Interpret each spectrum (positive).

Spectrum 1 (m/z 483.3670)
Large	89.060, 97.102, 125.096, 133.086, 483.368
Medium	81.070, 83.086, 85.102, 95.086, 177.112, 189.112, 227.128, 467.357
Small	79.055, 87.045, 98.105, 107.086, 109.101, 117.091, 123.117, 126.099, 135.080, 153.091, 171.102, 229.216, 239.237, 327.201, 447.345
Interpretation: Best ion formula, uncertain: C28H51O6+. May be an in-source fragment. Estimated probability 0.64. Eluted at 352 s.
Assigned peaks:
  483.368 precursor
  447.345 C28H47O4+ loss of 2 H2O
  239.237 C16H31O+
  229.216 C14H29O2+
  227.128 C12H19O4+
  189.112 C9H17O4+
  171.102 C9H15O3+
  153.091 C9H13O2+
  135.080 C9H11O+
  125.096 C8H13O+
  123.117 C9H15+
  117.091 C6H13O2+
  109.101 C8H13+
  107.086 C8H11+
  97.102 C7H13+
  95.086 C7H11+
  87.045 C4H7O2+
  85.102 C6H13+
  83.086 C6H11+
  81.070 C6H9+
  79.055 C6H7+

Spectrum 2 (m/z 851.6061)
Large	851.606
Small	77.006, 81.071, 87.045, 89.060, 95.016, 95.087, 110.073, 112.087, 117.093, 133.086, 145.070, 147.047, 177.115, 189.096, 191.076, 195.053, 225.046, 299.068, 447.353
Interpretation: Best ion formula, uncertain: C43H88NaO14+. Another ion of the same compound would help confirm this. Eluted at 352 s.

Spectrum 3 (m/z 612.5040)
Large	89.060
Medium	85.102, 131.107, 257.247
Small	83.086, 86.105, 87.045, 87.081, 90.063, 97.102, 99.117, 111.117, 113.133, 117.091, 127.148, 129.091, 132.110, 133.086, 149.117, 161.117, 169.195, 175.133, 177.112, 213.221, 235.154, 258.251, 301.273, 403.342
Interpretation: Tentatively CCCCCCCCCCCCCCCCOCCOCCOCCOCCOCCOCCOCCOCCO or a related isomer (C32H66O9, [M+NH4]+). Class: Organooxygen compounds. Estimated probability 0.52. Eluted at 352 s.
Assigned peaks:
  301.273 C18H37O3+
  257.247 C16H33O2+
  131.107 C7H15O2+
  117.091 C6H13O2+
  111.117 C8H15+
  99.117 C7H15+
  97.102 C7H13+
  87.045 C4H7O2+
  85.102 C6H13+

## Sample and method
Listed for the study as a whole: Homo sapiens, environmental samples
Mass spectrometer: Orbitrap (Q-Exactive)
Study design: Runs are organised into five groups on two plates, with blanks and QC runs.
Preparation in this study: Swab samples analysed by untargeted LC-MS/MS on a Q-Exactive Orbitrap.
Sample: material: swab
